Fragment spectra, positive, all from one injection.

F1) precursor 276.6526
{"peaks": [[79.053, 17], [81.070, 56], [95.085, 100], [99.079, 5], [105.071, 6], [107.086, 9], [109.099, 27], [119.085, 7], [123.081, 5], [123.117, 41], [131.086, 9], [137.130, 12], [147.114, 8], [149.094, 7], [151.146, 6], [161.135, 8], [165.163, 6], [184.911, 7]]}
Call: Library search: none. No confident formula. Retention time: 315 s.

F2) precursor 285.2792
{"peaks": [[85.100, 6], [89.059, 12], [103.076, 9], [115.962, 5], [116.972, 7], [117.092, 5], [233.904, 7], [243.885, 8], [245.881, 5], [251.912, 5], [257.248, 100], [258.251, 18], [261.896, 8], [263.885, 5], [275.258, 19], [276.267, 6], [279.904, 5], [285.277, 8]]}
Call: Tentatively ethyl hexadecanoate, CCCCCCCCCCCCCCCC(=O)OCC or a related isomer (C18H36O2, [M+H]+). Likely class: Fatty Acyls. Estimated probability 0.56. Retention time: 517 s.
Possible structures for C18H36O2 [M+H]+ (probability): ethyl hexadecanoate, CCCCCCCCCCCCCCCC(=O)OCC: 56% | something else: 44%

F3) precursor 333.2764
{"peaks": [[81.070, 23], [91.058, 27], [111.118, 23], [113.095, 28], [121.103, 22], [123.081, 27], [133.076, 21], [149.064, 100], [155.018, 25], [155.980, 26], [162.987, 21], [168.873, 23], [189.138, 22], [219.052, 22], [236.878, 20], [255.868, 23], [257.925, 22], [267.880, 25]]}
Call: The ion is C20H38NaO2+. This ion alone may not settle the call. Much of the strong signal is not assigned to this ion. Retention time: 521 s.

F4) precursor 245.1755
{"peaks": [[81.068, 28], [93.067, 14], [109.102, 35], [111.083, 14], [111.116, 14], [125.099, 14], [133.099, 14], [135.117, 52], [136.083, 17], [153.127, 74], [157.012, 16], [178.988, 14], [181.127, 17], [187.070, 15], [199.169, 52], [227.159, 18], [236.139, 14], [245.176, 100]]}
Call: Ion formula probably C13H25O4+. Retention time: 263 s.

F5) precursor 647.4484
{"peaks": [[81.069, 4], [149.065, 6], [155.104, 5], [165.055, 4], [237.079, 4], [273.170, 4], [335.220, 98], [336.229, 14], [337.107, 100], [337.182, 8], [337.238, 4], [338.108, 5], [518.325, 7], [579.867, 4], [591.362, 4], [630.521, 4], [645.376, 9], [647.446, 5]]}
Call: The ion is C36H64NaO8+. Retention time: 282 s.

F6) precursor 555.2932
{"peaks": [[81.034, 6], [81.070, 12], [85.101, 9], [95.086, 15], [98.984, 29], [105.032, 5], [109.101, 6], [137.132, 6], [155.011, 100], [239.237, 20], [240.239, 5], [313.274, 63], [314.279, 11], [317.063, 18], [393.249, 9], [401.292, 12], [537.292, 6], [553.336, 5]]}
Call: The ion is C25H48O11P+. Likely class: Glycerophospholipids. Estimated probability 0.91. Retention time: 309 s.

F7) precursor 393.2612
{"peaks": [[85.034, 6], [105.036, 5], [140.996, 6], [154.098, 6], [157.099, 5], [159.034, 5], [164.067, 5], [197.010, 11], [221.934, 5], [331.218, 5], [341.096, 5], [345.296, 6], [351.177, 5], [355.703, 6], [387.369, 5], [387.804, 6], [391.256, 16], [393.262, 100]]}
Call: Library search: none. No confident formula. Low-mass fragments fit 154.098 C7H12N3O+. Retention time: 293 s.

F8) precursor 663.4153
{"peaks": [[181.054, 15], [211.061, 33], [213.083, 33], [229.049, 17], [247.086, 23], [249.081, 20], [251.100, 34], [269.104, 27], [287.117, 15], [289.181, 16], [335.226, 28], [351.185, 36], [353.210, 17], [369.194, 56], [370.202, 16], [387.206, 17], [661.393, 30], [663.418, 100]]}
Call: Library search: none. No confident formula. Retention time: 281 s.

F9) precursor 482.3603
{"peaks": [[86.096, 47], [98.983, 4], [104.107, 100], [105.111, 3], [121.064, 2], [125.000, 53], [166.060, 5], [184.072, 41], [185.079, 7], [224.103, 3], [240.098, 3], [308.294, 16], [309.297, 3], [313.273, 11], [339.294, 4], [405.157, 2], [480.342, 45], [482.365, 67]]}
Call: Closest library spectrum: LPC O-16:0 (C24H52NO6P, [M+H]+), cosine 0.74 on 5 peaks; too weak to name it. No confident formula. Low-mass fragments fit 104.107 C5H14NO+, 86.096 C5H12N+. Retention time: 325 s.

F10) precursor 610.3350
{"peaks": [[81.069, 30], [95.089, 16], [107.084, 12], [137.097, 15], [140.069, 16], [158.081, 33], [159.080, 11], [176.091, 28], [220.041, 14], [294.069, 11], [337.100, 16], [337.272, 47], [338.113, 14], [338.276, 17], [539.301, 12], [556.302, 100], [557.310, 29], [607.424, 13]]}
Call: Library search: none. No confident formula. Losses from the precursor: 3 H2O to 556.302. Low-mass fragments fit 158.081 C7H12NO3+. Retention time: 293 s.

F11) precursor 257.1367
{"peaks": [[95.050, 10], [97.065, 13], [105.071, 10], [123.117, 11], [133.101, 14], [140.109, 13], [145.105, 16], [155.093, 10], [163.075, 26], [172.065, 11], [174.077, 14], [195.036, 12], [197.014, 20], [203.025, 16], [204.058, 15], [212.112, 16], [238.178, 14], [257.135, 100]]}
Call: Ion formula probably C11H22NaO5+. This ion alone may not settle the call. Retention time: 173 s.

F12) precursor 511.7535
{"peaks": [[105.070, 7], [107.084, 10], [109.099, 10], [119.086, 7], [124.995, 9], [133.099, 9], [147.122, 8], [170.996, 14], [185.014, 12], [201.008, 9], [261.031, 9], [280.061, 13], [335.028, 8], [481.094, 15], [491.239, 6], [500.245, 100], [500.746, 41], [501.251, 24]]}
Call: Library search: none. No confident formula. Low-mass fragments fit 119.086 C9H11+, 105.070 C8H9+. Retention time: 240 s.

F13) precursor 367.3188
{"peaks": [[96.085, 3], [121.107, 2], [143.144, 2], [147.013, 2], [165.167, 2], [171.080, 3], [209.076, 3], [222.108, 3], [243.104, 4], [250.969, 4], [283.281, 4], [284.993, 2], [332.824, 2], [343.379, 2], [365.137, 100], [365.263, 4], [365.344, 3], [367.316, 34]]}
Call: Ion formula probably C21H44NaO3+. This ion alone may not settle the call. Much of the strong signal is not assigned to this ion. Retention time: 475 s.

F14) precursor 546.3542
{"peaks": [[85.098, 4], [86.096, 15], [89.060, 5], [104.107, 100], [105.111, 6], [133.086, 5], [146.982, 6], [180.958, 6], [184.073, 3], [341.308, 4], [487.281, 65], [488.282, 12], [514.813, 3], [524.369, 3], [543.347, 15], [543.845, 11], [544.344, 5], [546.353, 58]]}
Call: A weak lead: LPC 18:0, C26H54NO7P, [M+Na]+. Estimated probability 0.59. Retention time: 353 s.

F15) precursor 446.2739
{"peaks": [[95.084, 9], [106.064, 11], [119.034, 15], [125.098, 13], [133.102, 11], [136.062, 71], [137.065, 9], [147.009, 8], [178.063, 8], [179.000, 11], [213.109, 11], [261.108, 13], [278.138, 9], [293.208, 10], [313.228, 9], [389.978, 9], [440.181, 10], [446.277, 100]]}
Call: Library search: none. No confident formula. Low-mass fragments fit 136.062 C5H6N5+, 119.034 C4H7O4+. Retention time: 226 s.

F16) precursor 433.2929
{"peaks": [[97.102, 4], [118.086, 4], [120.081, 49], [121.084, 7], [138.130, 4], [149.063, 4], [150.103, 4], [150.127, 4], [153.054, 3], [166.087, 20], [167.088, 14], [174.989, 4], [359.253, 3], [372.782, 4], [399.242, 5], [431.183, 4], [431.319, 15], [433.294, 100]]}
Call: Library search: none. No confident formula. Low-mass fragments fit 166.087 C9H12NO2+, 120.081 C8H10N+, 118.086 C5H12NO2+. Retention time: 443 s.

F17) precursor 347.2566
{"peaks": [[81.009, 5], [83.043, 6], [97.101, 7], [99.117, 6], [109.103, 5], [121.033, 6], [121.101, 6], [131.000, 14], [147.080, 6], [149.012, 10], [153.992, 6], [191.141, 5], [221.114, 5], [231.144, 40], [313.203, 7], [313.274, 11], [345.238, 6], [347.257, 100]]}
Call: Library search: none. No confident formula. Low-mass fragments fit 147.080 C10H11O+, 121.101 C9H13+, 97.101 C7H13+. Retention time: 397 s.

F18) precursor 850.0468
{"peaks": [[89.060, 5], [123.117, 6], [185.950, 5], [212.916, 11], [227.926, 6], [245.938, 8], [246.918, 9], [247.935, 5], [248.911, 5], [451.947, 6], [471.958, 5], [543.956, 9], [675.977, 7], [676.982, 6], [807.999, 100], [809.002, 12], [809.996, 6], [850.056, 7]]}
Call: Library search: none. No confident formula. Losses from the precursor: C3H6 to 807.999. Low-mass fragments fit 89.060 C4H9O2+. Retention time: 393 s.

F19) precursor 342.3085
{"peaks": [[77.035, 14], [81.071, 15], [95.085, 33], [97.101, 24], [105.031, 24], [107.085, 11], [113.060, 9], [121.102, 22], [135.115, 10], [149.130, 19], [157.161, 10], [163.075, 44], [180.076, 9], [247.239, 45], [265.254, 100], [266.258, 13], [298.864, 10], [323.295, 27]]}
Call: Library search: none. No confident formula. Low-mass fragments fit 113.060 C6H9O2+, 107.085 C8H11+, 97.101 C7H13+. Retention time: 462 s.

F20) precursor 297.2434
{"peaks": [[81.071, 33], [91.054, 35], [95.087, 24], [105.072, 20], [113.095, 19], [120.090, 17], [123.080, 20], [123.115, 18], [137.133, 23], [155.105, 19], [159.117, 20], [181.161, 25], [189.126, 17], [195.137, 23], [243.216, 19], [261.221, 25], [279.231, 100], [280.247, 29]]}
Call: Ion formula probably C18H33O3+. Retention time: 251 s.

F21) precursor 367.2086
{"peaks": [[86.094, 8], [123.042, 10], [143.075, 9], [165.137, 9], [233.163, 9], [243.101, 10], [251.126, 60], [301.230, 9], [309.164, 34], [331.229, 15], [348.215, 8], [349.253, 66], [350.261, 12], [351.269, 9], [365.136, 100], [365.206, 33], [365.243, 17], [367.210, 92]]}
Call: Ion formula probably C18H32NaO6+. This scan alone may not settle the call. Retention time: 186 s.

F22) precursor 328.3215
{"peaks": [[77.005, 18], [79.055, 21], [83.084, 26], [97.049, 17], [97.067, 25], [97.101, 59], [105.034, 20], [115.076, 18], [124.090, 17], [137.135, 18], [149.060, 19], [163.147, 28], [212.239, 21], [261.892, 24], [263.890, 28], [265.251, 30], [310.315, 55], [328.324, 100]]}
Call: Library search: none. No confident formula. Low-mass fragments fit 97.101 C7H13+. Retention time: 451 s.

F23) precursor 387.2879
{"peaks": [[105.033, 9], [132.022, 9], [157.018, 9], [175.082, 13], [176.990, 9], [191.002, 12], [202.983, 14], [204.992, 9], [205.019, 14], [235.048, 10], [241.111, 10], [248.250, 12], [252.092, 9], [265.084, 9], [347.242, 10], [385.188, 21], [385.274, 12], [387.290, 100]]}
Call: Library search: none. No confident formula. Low-mass fragments fit 105.033 C7H5O+. Retention time: 446 s.

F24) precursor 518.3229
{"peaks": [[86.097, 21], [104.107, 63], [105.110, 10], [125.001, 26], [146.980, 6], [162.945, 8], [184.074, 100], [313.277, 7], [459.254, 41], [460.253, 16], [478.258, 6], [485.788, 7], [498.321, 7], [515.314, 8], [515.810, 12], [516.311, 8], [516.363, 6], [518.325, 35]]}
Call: The ion is C24H50NNaO7P+. Likely class: Glycerophospholipids. This scan alone may not settle the call. Estimated probability 0.97. Retention time: 315 s.

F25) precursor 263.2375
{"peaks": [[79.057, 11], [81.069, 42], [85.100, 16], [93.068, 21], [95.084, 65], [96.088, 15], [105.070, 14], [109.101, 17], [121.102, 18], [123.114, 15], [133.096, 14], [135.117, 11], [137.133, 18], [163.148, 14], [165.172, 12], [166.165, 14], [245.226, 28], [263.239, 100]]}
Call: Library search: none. No confident formula. Losses from the precursor: H2O to 245.226. Low-mass fragments fit 109.101 C8H13+, 105.070 C8H9+, 81.069 C6H9+. Retention time: 384 s.

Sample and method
Species: Homo sapiens
Mass spectrometer: maXis
Material: stool
Extract: ethanol extraction
Recent antibiotic use: <1 week
Title: CMI - UVA Fecal Metabolomics 10.11.2018
